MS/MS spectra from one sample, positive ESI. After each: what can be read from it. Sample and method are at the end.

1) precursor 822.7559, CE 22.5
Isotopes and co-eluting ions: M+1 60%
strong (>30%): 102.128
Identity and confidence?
Tentative composition C51H100NO6+. It comes off at 12.7 min.

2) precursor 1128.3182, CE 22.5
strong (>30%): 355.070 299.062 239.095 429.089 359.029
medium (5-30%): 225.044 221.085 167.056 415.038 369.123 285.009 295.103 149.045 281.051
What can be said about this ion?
Reads as siloxane background ion. It comes off at 12.9 min.

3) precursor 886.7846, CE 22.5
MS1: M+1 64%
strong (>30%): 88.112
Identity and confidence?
Ion formula C56H104NO6+; adduct and structure open. This scan alone may not settle the call. It comes off at 13.0 min.

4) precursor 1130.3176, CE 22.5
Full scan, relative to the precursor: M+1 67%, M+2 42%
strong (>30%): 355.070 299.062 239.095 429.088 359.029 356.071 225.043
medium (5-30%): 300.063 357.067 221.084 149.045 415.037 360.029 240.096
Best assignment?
Reads as siloxane background ion. It comes off at 12.9 min.

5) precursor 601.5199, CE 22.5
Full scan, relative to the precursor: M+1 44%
strong (>30%): 601.520 [C39H69O4+ (precursor)]
medium (5-30%): 95.086 [C7H11+] 81.070 [C6H9+] 123.117 [C9H15+] 149.133 [C11H17+] 263.237 [C18H31O+]
weak (<5%): 97.101 [C7H13+] 109.102 [C8H13+] 467.410 [C29H55O4+ (loss of C10H14)] 591.729 173.966 531.588 121.101 [C9H13+] 568.340
What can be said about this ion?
Ion C39H69O4+, likely [M+H-H2O]+ of C39H70O5; structure open. It comes off at 13.0 min.

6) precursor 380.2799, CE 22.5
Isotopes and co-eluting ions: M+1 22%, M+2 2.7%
strong (>30%): 102.128 [C6H16N+]
What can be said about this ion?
Tentative composition C22H38NO4+. This scan alone may not settle the call. It comes off at 12.8 min.

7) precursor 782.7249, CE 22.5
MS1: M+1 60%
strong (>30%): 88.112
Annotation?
Tentative composition C48H96NO6+. It comes off at 12.7 min.

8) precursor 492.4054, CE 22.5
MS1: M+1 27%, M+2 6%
strong (>30%): 102.128 [C6H16N+]
Best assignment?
Tentative composition C30H54NO4+. It comes off at 12.8 min.

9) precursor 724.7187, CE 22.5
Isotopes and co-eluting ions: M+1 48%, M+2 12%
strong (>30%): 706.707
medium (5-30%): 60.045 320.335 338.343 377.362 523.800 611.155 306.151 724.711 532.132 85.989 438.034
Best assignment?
Losses from the precursor: H2O to 706.707. By mass alone: 60.045 C2H6NO+. It comes off at 13.0 min.

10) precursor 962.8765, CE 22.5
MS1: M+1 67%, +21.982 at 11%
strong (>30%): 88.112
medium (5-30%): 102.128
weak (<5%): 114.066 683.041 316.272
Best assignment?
By mass alone: 102.128 C6H16N+, 88.112 C5H14N+. It comes off at 12.7 min.

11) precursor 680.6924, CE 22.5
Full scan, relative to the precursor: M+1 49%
strong (>30%): 662.681 [C44H88NO2+ (loss of H2O)]
medium (5-30%): 312.327 [C20H42NO+] 680.683 330.336 [C20H44NO2+] 368.389 [C24H50NO+]
weak (<5%): 284.298 200.805
What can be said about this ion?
Probably Cer 44:0;O2, C44H89NO3, as [M+H]+. It comes off at 13.0 min.

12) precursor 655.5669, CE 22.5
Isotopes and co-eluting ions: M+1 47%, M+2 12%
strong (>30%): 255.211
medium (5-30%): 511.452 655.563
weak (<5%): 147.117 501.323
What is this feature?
Candidate ion formulas, none certain: C43H75O4+ 0.60. If right, neutral C43H74O4, [M+H]+. Assuming C43H75O4+: assigned ions: 511.452 C35H59O2+, 255.211 C19H27+, 147.117 C11H15+. It comes off at 12.8 min.

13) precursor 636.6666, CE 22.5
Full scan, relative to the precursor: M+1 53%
strong (>30%): 268.300 [C18H38N+] 618.656 [C42H84NO+ (loss of H2O)] 636.664 [C42H86NO2+ (precursor)] 368.388 [C24H50NO+]
medium (5-30%): 286.310 [C18H40NO+]
weak (<5%): 97.102 255.212 153.115
What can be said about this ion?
[M+H]+ of C42H85NO2; a weak lead is N-[(2S,3R)-3-hydroxyoctadecan-2-yl]tetracosanamide, CCCCCCCCCCCCCCCCCCCCCCCC(=O)NC(C)C(O)CCCCCCCCCCCCCCC or something close to it. It comes off at 12.7 min.
Possible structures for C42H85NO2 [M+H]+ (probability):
N-[(2S,3R)-3-hydroxyoctadecan-2-yl]tetracosanamide, CCCCCCCCCCCCCCCCCCCCCCCC(=O)NC(C)C(O)CCCCCCCCCCCCCCC, p=0.53
N-(1-hydroxyoctadecan-2-yl)tetracosanamide, CCCCCCCCCCCCCCCCCCCCCCCC(=O)NC(CO)CCCCCCCCCCCCCCCC, p=0.05
none of these, p=0.42

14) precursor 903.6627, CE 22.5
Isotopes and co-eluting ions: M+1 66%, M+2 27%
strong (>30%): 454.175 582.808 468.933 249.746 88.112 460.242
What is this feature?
Tentative composition C59H92KO4+. This ion alone may not settle the call. Much of the strong signal is not assigned to this ion. It comes off at 12.7 min.

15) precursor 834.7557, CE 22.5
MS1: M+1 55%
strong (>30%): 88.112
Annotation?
Tentative composition C52H100NO6+. It comes off at 12.7 min.

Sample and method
Organism: Homo sapiens
Acquired on: Thermo Q Exactive Orbitrap
This injection: treatment: untreated control; strain: HepG2; material: HepG2 cells; method: Reversed phase; Acquity CSH C18 (100 x 2.1mm, 1.7um); time: 24 h; variable: Control
Title: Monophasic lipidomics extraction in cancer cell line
